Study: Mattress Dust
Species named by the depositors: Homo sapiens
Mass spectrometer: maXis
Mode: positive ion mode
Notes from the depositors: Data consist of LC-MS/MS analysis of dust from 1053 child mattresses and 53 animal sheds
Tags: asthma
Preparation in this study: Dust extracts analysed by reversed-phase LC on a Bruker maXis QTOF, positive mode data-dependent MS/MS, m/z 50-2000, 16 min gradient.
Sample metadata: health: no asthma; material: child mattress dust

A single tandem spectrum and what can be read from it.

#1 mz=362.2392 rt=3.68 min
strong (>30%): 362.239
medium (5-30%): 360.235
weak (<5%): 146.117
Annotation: The ion is C18H33N3NaO3+. Another ion of the same compound would help confirm this.
